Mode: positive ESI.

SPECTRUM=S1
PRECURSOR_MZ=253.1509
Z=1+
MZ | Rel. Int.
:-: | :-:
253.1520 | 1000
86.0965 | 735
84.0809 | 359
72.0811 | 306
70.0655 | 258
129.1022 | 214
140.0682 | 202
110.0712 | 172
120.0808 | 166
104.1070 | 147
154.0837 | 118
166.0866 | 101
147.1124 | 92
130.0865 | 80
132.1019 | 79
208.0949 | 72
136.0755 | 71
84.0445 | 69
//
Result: Tentative composition C11H22N2NaO3+. Estimated probability 0.50. tR 0.7 min.
Assigned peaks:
  253.1520 C11H22N2NaO3+ (precursor)
  208.0949 C9H15NNaO3+ loss of C2H7N
  166.0866 C9H12NO2+ loss of C2H10NNaO
  154.0837 C6H13NNaO2+ loss of C5H9NO
  147.1124 C6H15N2O2+ loss of C5H7NaO
  140.0682 C5H11NNaO2+ loss of C6H11NO
  136.0755 C8H10NO+ loss of C3H12NNaO2
  132.1019 C6H14NO2+ loss of C5H8NNaO
  130.0865 C6H12NO2+ loss of C5H10NNaO
  104.1070 C5H14NO+ loss of C6H8NNaO2
  86.0965 C5H12N+ loss of C6H10NNaO3
  84.0809 C5H10N+ loss of C6H12NNaO3
  84.0445 C4H6NO+ loss of C7H16NNaO2
  72.0811 C4H10N+ loss of C7H12NNaO3
  70.0655 C4H8N+ loss of C7H14NNaO3

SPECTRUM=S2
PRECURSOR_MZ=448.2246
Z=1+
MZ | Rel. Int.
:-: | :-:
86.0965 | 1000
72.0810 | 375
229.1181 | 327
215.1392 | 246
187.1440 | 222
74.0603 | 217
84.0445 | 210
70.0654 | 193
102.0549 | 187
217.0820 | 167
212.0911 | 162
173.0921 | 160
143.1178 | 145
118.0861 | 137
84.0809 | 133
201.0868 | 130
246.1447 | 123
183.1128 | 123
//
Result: Small ions: 118.0861 C5H12NO2+, 102.0549 C4H8NO2+, 86.0965 C5H12N+, 84.0809 C5H10N+, 84.0445 C4H6NO+, 74.0603 C3H8NO+, 72.0810 C4H10N+, 70.0654 C4H8N+. Often a marker: 86.0965 (leucine or isoleucine immonium), 84.0445 (glutamate or glutamine fragment), 70.0654 (proline immonium); isomers are possible. tR 0.6 min.

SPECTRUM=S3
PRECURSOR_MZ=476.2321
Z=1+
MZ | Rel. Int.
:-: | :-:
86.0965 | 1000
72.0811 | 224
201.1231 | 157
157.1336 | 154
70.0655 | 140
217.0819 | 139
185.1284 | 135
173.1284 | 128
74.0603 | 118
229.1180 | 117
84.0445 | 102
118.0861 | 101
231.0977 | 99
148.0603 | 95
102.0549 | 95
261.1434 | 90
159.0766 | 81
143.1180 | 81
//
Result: Tentative composition C19H34N5O9+. A better scan would help confirm this. Estimated probability 0.70. tR 0.7 min.
Assigned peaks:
  261.1434 C11H21N2O5+
  231.0977 C9H15N2O5+
  229.1180 C10H17N2O4+
  217.0819 C8H13N2O5+
  201.1231 C9H17N2O3+
  185.1284 C9H17N2O2+
  173.1284 C8H17N2O2+
  159.0766 C6H11N2O3+
  157.1336 C8H17N2O+
  148.0603 C5H10NO4+
  143.1180 C7H15N2O+
  118.0861 C5H12NO2+
  102.0549 C4H8NO2+
  86.0965 C5H12N+
  84.0445 C4H6NO+
  74.0603 C3H8NO+
  72.0811 C4H10N+
  70.0655 C4H8N+

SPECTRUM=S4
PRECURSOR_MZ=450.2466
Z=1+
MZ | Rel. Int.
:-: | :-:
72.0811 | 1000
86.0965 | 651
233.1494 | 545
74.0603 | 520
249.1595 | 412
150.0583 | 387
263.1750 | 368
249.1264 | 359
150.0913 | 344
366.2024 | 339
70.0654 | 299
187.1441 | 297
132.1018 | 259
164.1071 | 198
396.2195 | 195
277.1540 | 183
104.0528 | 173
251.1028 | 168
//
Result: Small ions: 86.0965 C5H12N+, 74.0603 C3H8NO+, 72.0811 C4H10N+, 70.0654 C4H8N+. Often a marker: 86.0965 (leucine or isoleucine immonium), 70.0654 (proline immonium); isomers are possible. tR 0.6 min.

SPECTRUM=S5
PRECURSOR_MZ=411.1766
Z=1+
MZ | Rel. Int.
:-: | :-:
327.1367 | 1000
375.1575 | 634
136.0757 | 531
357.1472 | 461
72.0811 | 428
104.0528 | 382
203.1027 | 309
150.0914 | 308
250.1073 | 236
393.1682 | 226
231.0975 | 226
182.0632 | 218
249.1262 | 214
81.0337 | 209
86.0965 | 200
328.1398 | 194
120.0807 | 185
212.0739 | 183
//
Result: Tentative composition C19H27N2O8+. A better scan would help confirm this. Estimated probability 0.72. tR 0.7 min.
Assigned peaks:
  393.1682 C19H25N2O7+ loss of H2O
  375.1575 C19H23N2O6+ loss of 2 H2O
  357.1472 C19H21N2O5+ loss of 3 H2O
  250.1073 C13H16NO4+ loss of C6H11NO4
  249.1262 C18H17O+ loss of CH10N2O7
  231.0975 C9H15N2O5+ loss of C10H12O3
  203.1027 C8H15N2O4+
  150.0914 C9H12NO+
  136.0757 C8H10NO+
  86.0965 C5H12N+
  81.0337 C5H5O+
  72.0811 C4H10N+
Structure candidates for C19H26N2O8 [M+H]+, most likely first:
  O=C(O)C1CCCN1C(=O)C(Cc1ccc(O)cc1)NCC1(O)OCC(O)C1O (in silico) 11%
  something else 89%

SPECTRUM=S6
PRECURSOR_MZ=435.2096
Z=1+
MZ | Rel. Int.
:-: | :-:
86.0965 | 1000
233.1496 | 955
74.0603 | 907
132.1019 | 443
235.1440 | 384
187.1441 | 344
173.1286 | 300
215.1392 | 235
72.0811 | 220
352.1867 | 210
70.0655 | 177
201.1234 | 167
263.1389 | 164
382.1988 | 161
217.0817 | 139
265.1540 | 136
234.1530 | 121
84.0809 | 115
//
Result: Small ions: 86.0965 C5H12N+, 84.0809 C5H10N+, 74.0603 C3H8NO+, 72.0811 C4H10N+, 70.0655 C4H8N+. Often a marker: 86.0965 (leucine or isoleucine immonium), 70.0655 (proline immonium); isomers are possible. tR 0.6 min.

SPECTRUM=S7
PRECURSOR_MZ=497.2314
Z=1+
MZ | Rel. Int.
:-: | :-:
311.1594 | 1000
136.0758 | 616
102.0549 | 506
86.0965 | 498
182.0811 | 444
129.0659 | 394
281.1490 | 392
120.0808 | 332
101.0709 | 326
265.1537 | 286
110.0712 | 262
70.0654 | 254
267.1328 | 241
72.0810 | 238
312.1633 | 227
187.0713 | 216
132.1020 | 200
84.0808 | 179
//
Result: Tentative composition C19H34N6NaO8+. This ion alone may not settle the call. Estimated probability 0.72. tR 0.7 min.
Assigned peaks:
  182.0811 C9H12NO3+
  136.0758 C8H10NO+
  132.1020 C6H14NO2+
  129.0659 C5H9N2O2+
  110.0712 C5H8N3+
  102.0549 C4H8NO2+
  101.0709 C4H9N2O+
  86.0965 C5H12N+
  84.0808 C5H10N+
  72.0810 C4H10N+
  70.0654 C4H8N+

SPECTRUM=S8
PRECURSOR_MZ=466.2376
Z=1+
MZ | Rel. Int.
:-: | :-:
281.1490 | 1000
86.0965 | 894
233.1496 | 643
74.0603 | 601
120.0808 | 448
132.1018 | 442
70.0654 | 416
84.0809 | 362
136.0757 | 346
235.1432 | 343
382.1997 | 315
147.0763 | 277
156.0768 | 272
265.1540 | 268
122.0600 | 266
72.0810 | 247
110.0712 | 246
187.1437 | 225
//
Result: Small ions: 86.0965 C5H12N+, 84.0809 C5H10N+, 74.0603 C3H8NO+, 72.0810 C4H10N+, 70.0654 C4H8N+. Often a marker: 86.0965 (leucine or isoleucine immonium), 84.0809 (lysine or pipecolate immonium), 70.0654 (proline immonium); isomers are possible. tR 0.7 min.

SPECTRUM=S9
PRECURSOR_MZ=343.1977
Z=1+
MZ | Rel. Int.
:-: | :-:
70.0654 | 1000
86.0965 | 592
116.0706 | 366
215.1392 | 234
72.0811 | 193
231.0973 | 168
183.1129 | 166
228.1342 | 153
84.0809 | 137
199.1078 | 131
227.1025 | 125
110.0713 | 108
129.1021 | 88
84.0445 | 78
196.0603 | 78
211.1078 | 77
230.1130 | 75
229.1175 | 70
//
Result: [M+H]+ of C15H26N4O5; a weak lead is Leu-Asn-Pro, CC(C)CC(N)C(=O)NC(CC(N)=O)C(=O)N1CCCC1C(=O)O or something close to it. Estimated probability 0.51. tR 0.7 min.
Assigned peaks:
  231.0973 C9H15N2O5+ loss of C6H12N2
  230.1130 C9H16N3O4+ loss of C6H11NO
  229.1175 C10H17N2O4+ loss of C5H10N2O
  228.1342 C10H18N3O3+ loss of C5H9NO2
  227.1025 C10H15N2O4+ loss of C5H12N2O
  215.1392 C10H19N2O3+ loss of C5H8N2O2
  211.1078 C10H15N2O3+ loss of C5H12N2O2
  199.1078 C9H15N2O3+ loss of C6H12N2O2
  196.0603 C9H10NO4+ loss of C6H17N3O
  183.1129 C9H15N2O2+ loss of C6H12N2O3
  116.0706 C5H10NO2+
  110.0713 C5H8N3+
  86.0965 C5H12N+
  84.0809 C5H10N+
  84.0445 C4H6NO+
  72.0811 C4H10N+
  70.0654 C4H8N+
Structure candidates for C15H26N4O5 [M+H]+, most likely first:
  Leu-Asn-Pro, CC(C)CC(N)C(=O)NC(CC(N)=O)C(=O)N1CCCC1C(=O)O 38%
  Ile-Asn-Pro, CCC(C)C(N)C(=O)NC(CC(N)=O)C(=O)N1CCCC1C(=O)O 7%
  something else 55%

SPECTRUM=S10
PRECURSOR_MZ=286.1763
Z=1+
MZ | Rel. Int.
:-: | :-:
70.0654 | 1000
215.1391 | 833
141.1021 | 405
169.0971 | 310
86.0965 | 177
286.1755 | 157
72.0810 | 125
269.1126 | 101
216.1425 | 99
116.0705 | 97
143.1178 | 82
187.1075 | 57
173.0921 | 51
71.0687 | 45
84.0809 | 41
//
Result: [M+H]+ of C13H23N3O4; a weak lead is Ala-Pro-Val, CC(N)C(=O)N1CCCC1C(=O)NC(C(=O)O)C(C)C or something close to it. Estimated probability 0.63. tR 0.5 min.
Assigned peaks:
  286.1755 C13H24N3O4+ (precursor)
  215.1391 C10H19N2O3+ loss of C3H5NO
  187.1075 C8H15N2O3+ loss of C5H9NO
  173.0921 C7H13N2O3+ loss of C6H11NO
  169.0971 C8H13N2O2+ loss of C5H11NO2
  143.1178 C7H15N2O+ loss of C6H9NO3
  141.1021 C7H13N2O+ loss of C6H11NO3
  116.0705 C5H10NO2+ loss of C8H14N2O2
  86.0965 C5H12N+
  84.0809 C5H10N+
  72.0810 C4H10N+
  70.0654 C4H8N+
Structure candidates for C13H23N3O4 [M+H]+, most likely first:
  Ala-Pro-Val, CC(N)C(=O)N1CCCC1C(=O)NC(C(=O)O)C(C)C 63%
  something else 37%

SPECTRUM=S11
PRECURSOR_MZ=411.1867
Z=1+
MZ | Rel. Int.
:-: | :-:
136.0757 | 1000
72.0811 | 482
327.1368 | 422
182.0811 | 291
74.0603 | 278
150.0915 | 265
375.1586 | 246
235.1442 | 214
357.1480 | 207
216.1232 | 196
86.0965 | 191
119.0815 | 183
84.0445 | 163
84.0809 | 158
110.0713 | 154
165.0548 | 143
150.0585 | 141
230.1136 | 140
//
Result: Small ions: 86.0965 C5H12N+, 84.0809 C5H10N+, 84.0445 C4H6NO+, 74.0603 C3H8NO+, 72.0811 C4H10N+. Often a marker: 86.0965 (leucine or isoleucine immonium), 84.0809 (lysine or pipecolate immonium), 84.0445 (glutamate or glutamine fragment); isomers are possible. tR 0.6 min.

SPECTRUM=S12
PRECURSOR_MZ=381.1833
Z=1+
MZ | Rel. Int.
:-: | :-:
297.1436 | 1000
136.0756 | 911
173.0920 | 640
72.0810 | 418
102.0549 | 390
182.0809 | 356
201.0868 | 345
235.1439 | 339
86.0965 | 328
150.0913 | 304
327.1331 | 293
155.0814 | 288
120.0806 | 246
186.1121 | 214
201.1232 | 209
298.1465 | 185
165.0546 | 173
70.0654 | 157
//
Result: Tentative composition C15H29N2O9+. A better scan would help confirm this. Estimated probability 0.71. tR 0.6 min.
Assigned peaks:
  297.1436 C14H21N2O5+ loss of CH8O4
  235.1439 C13H19N2O2+ loss of C2H10O7
  201.1232 C9H17N2O3+ loss of C6H12O6
  201.0868 C8H13N2O4+ loss of C7H16O5
  186.1121 C9H16NO3+ loss of C6H13NO6
  182.0809 C9H12NO3+ loss of C6H17NO6
  173.0920 C7H13N2O3+
  165.0546 C9H9O3+
  155.0814 C7H11N2O2+
  150.0913 C9H12NO+
  136.0756 C8H10NO+
  102.0549 C4H8NO2+
  86.0965 C5H12N+
  72.0810 C4H10N+
  70.0654 C4H8N+

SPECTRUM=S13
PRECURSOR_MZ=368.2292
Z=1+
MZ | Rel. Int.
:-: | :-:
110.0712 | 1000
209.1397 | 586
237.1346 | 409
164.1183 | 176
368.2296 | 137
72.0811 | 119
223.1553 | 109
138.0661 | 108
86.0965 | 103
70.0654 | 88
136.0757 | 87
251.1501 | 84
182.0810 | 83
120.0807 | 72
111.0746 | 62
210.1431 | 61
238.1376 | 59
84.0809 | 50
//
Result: Ion C17H30N5O4+, likely [M+H]+ of C17H29N5O4; structure open. Estimated probability 1.00. tR 0.6 min.
Assigned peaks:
  368.2296 C17H30N5O4+ (precursor)
  251.1501 C12H19N4O2+ loss of C5H11NO2
  237.1346 C11H17N4O2+ loss of C6H13NO2
  223.1553 C11H19N4O+ loss of C6H11NO3
  209.1397 C10H17N4O+ loss of C7H13NO3
  182.0810 C9H12NO3+ loss of C8H18N4O
  164.1183 C9H14N3+
  138.0661 C6H8N3O+
  136.0757 C8H10NO+
  110.0712 C5H8N3+
  86.0965 C5H12N+
  84.0809 C5H10N+
  72.0811 C4H10N+
  70.0654 C4H8N+
Structure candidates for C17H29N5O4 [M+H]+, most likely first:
  CCC(C)C(NC(=O)C(NC(=O)C(N)Cc1cnc[nH]1)C(C)C)C(=O)O 17%
  CC(C)CC(NC(=O)C(NC(=O)C(N)Cc1cnc[nH]1)C(C)C)C(=O)O 6%
  something else 77%

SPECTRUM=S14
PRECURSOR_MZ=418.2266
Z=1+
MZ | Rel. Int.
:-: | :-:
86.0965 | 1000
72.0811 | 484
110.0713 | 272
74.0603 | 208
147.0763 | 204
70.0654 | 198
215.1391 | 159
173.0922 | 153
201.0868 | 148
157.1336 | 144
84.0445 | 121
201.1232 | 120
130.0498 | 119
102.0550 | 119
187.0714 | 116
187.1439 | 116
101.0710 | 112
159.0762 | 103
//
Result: Tentative composition C17H32N5O7+. A better scan would help confirm this. Estimated probability 0.73. tR 0.6 min.
Assigned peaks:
  215.1391 C10H19N2O3+
  201.1232 C9H17N2O3+
  201.0868 C8H13N2O4+
  187.1439 C9H19N2O2+
  187.0714 C7H11N2O4+
  173.0922 C7H13N2O3+
  159.0762 C6H11N2O3+
  157.1336 C8H17N2O+
  147.0763 C5H11N2O3+
  130.0498 C5H8NO3+
  110.0713 C5H8N3+
  102.0550 C4H8NO2+
  101.0710 C4H9N2O+
  86.0965 C5H12N+
  84.0445 C4H6NO+
  74.0603 C3H8NO+
  72.0811 C4H10N+
  70.0654 C4H8N+

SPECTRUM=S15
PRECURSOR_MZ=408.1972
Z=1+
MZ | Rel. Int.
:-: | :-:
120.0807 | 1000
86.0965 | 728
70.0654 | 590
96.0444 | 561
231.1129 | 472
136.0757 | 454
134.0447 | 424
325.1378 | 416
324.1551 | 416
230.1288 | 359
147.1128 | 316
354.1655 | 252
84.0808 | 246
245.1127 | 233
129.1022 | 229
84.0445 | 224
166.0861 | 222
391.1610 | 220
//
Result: Tentative composition C16H30N3O9+. A better scan would help confirm this. Estimated probability 0.58. tR 0.7 min.
Assigned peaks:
  354.1655 C16H24N3O6+ loss of 3 H2O
  325.1378 C15H21N2O6+ loss of CH9NO3
  324.1551 C15H22N3O5+ loss of CH8O4
  245.1127 C10H17N2O5+ loss of C6H13NO4
  231.1129 C13H15N2O2+ loss of C3H15NO7
  230.1288 C13H16N3O+ loss of C3H14O8
  166.0861 C9H12NO2+
  147.1128 C6H15N2O2+
  136.0757 C8H10NO+
  134.0447 C4H8NO4+
  96.0444 C5H6NO+
  86.0965 C5H12N+
  84.0808 C5H10N+
  84.0445 C4H6NO+
  70.0654 C4H8N+

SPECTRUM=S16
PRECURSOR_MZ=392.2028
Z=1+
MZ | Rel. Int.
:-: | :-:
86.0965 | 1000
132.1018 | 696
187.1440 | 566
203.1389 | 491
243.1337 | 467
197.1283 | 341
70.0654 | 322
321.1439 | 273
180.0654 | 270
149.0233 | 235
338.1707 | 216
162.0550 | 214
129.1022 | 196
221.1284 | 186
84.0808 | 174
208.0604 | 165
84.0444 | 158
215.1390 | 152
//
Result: Candidate ion formulas, none certain: C16H30N3O8+ (score 0.22, explains 96%). Mass differences fit 3 H2O to 338.1707. Small ions: 86.0965 C5H12N+, 84.0808 C5H10N+, 84.0444 C4H6NO+, 70.0654 C4H8N+. Often a marker: 86.0965 (leucine or isoleucine immonium), 84.0808 (lysine or pipecolate immonium), 84.0444 (glutamate or glutamine fragment); isomers are possible. tR 0.7 min.

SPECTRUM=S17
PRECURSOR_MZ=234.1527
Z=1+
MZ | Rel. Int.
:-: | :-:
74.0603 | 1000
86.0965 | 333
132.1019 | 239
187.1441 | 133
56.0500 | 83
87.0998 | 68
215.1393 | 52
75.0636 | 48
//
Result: [M+H]+ of C10H20N2O4; a weak lead is Ile-Thr, CCC(C)C(N)C(=O)NC(C(=O)O)C(C)O or something close to it. The selected precursor is its M+1 isotope peak. Estimated probability 0.50. tR 0.7 min.

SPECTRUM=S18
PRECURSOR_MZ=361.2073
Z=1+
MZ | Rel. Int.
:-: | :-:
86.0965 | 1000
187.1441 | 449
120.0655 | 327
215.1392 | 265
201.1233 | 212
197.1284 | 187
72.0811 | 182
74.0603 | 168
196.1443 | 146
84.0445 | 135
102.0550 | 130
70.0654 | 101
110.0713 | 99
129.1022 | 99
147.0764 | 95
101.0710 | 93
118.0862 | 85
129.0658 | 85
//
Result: [M+H]+ of C15H28N4O6; a weak lead is Leu-Gln-Thr, CC(C)CC(N)C(=O)NC(CCC(N)=O)C(=O)NC(C(=O)O)C(C)O or something close to it. Estimated probability 0.52. tR 0.5 min.
Assigned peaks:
  215.1392 C10H19N2O3+ loss of C5H10N2O3
  201.1233 C9H17N2O3+ loss of C6H12N2O3
  197.1284 C10H17N2O2+ loss of C5H12N2O4
  196.1443 C10H18N3O+ loss of C5H11NO5
  187.1441 C9H19N2O2+ loss of C6H10N2O4
  147.0764 C5H11N2O3+
  129.0658 C5H9N2O2+
  118.0862 C5H12NO2+
  110.0713 C5H8N3+
  102.0550 C4H8NO2+
  101.0710 C4H9N2O+
  86.0965 C5H12N+
  84.0445 C4H6NO+
  74.0603 C3H8NO+
  72.0811 C4H10N+
  70.0654 C4H8N+
Structure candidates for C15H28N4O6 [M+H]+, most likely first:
  Leu-Gln-Thr, CC(C)CC(N)C(=O)NC(CCC(N)=O)C(=O)NC(C(=O)O)C(C)O 33%
  Leu-Thr-Gln, CC(C)CC(N)C(=O)NC(C(=O)NC(CCC(N)=O)C(=O)O)C(C)O 5%
  Ile-Gln-Thr, CCC(C)C(N)C(=O)NC(CCC(N)=O)C(=O)NC(C(=O)O)C(C)O 5%
  something else 57%

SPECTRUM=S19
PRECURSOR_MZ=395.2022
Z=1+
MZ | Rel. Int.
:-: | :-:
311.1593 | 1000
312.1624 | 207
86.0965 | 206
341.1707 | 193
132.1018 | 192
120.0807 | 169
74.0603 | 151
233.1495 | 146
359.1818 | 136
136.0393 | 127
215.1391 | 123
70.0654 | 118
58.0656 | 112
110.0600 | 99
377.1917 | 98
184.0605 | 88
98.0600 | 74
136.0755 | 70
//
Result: Ion C16H31N2O9+, likely [M+H]+ of C16H30N2O9; structure open. Likely class: Carboxylic acids and derivatives. Estimated probability 0.86. tR 0.6 min.
Assigned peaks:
  377.1917 C16H29N2O8+ loss of H2O
  359.1818 C16H27N2O7+ loss of 2 H2O
  341.1707 C16H25N2O6+ loss of 3 H2O
  311.1593 C15H23N2O5+ loss of CH8O4
  233.1495 C10H21N2O4+ loss of C6H10O5
  215.1391 C10H19N2O3+ loss of C6H12O6
  184.0605 C8H10NO4+
  136.0755 C8H10NO+
  136.0393 C7H6NO2+
  132.1018 C6H14NO2+
  110.0600 C6H8NO+
  98.0600 C5H8NO+
  86.0965 C5H12N+
  74.0603 C3H8NO+
  70.0654 C4H8N+
  58.0656 C3H8N+

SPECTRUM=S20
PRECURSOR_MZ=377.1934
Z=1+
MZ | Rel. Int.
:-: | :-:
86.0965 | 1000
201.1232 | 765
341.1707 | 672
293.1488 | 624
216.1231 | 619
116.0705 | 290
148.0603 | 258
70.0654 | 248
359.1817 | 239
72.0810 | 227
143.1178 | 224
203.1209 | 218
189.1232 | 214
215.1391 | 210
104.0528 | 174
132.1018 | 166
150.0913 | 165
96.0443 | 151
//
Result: Tentative composition C16H29N2O8+. Estimated probability 0.64. tR 0.6 min.
Assigned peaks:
  359.1817 C16H27N2O7+ loss of H2O
  341.1707 C16H25N2O6+ loss of 2 H2O
  293.1488 C15H21N2O4+ loss of CH8O4
  216.1231 C10H18NO4+ loss of C6H11NO4
  215.1391 C10H19N2O3+ loss of C6H10O5
  201.1232 C9H17N2O3+ loss of C7H12O5
  189.1232 C8H17N2O3+ loss of C8H12O5
  150.0913 C9H12NO+
  148.0603 C5H10NO4+
  143.1178 C7H15N2O+
  132.1018 C6H14NO2+
  116.0705 C5H10NO2+
  96.0443 C5H6NO+
  86.0965 C5H12N+
  72.0810 C4H10N+
  70.0654 C4H8N+

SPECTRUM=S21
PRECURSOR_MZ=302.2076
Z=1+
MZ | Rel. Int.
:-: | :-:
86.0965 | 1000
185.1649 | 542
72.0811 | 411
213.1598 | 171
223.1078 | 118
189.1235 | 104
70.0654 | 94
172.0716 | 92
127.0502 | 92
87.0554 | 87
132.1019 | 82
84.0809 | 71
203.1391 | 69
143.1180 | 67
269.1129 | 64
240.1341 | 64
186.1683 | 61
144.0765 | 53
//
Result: Tentative composition C14H28N3O4+. Estimated probability 0.63. tR 0.8 min.
Assigned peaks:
  240.1341 C11H18N3O3+ loss of C3H10O
  213.1598 C11H21N2O2+ loss of C3H7NO2
  203.1391 C9H19N2O3+ loss of C5H9NO
  189.1235 C8H17N2O3+ loss of C6H11NO
  185.1649 C10H21N2O+ loss of C4H7NO3
  172.0716 C6H10N3O3+ loss of C8H18O
  144.0765 C5H10N3O2+ loss of C9H18O2
  143.1180 C7H15N2O+ loss of C7H13NO3
  132.1019 C6H14NO2+ loss of C8H14N2O2
  127.0502 C5H7N2O2+ loss of C9H21NO2
  87.0554 C3H7N2O+
  86.0965 C5H12N+
  84.0809 C5H10N+
  72.0811 C4H10N+
  70.0654 C4H8N+
Structure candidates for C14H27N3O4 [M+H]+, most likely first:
  Leu-Val-Ala, CC(C)CC(N)C(=O)NC(C(=O)NC(C)C(=O)O)C(C)C 9%
  Leu-Ala-Val, CC(C)CC(N)C(=O)NC(C)C(=O)NC(C(=O)O)C(C)C 8%
  Ile-Val-Ala, CCC(C)C(N)C(=O)NC(C(=O)NC(C)C(=O)O)C(C)C 6%
  Val-Leu-Ala, CC(C)CC(NC(=O)C(N)C(C)C)C(=O)NC(C)C(=O)O 6%
  Val-Ile-Ala, CCC(C)C(NC(=O)C(N)C(C)C)C(=O)NC(C)C(=O)O 6%
  something else 65%

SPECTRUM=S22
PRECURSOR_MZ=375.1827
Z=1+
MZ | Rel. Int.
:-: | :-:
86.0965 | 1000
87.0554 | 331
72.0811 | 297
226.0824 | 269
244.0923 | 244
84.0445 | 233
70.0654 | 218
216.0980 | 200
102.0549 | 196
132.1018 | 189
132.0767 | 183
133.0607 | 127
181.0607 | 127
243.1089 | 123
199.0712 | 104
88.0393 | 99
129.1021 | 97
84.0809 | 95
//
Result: Small ions: 102.0549 C4H8NO2+, 88.0393 C3H6NO2+, 87.0554 C3H7N2O+, 86.0965 C5H12N+, 84.0809 C5H10N+, 84.0445 C4H6NO+, 72.0811 C4H10N+, 70.0654 C4H8N+. Often a marker: 86.0965 (leucine or isoleucine immonium), 84.0445 (glutamate or glutamine fragment), 70.0654 (proline immonium); isomers are possible. tR 0.7 min.

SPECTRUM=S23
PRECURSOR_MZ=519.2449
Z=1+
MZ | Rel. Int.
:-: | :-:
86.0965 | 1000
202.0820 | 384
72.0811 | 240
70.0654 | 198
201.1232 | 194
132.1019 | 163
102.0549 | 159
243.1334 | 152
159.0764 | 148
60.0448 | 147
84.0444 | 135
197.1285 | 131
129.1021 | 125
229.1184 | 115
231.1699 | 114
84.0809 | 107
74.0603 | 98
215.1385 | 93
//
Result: Small ions: 102.0549 C4H8NO2+, 86.0965 C5H12N+, 84.0809 C5H10N+, 84.0444 C4H6NO+, 74.0603 C3H8NO+, 72.0811 C4H10N+, 70.0654 C4H8N+, 60.0448 C2H6NO+. Often a marker: 86.0965 (leucine or isoleucine immonium), 70.0654 (proline immonium); isomers are possible. tR 0.7 min.

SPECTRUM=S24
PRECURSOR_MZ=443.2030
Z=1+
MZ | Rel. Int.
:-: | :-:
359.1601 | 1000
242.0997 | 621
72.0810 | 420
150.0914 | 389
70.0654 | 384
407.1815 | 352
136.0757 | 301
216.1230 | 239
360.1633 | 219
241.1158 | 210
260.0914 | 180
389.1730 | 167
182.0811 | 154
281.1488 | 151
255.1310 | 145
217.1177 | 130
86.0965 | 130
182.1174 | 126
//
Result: Candidate ion formulas, none certain: C20H31N2O9+ (score 0.36, explains 96%). Mass differences fit 2 H2O to 407.1815, 3 H2O to 389.1730, C6H10O5 to 281.1488. Small ions: 86.0965 C5H12N+, 72.0810 C4H10N+, 70.0654 C4H8N+. Often a marker: 70.0654 (proline immonium); isomers are possible. tR 0.6 min.

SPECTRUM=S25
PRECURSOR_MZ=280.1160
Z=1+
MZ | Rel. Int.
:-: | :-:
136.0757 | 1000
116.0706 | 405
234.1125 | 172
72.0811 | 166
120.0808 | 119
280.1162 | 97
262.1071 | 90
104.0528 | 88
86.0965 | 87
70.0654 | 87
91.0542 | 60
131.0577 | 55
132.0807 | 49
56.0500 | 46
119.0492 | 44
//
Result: Composition C14H18NO5+; not identified further. Likely class: Carboxylic acids and derivatives. A better scan would help confirm this. Estimated probability 0.92. tR 0.7 min.
Assigned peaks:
  280.1162 C14H18NO5+ (precursor)
  262.1071 C14H16NO4+ loss of H2O
  234.1125 C13H16NO3+ loss of CH2O2
  136.0757 C8H10NO+ loss of C6H8O4
  132.0807 C9H10N+ loss of C5H8O5
  119.0492 C8H7O+ loss of C6H11NO4
  116.0706 C5H10NO2+ loss of C9H8O3
  91.0542 C7H7+ loss of C7H11NO5
  86.0965 C5H12N+ loss of C9H6O5
  72.0811 C4H10N+
  70.0654 C4H8N+
  56.0500 C3H6N+

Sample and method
Source: Mus musculus
MS platform: Q Exactive
Preparation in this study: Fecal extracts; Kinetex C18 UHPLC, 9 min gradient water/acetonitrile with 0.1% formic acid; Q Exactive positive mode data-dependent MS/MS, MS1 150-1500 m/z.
Strain: C57BL/6N
Method: C18 UHPLC, Q Exactive, positive mode
Material: feces
Study: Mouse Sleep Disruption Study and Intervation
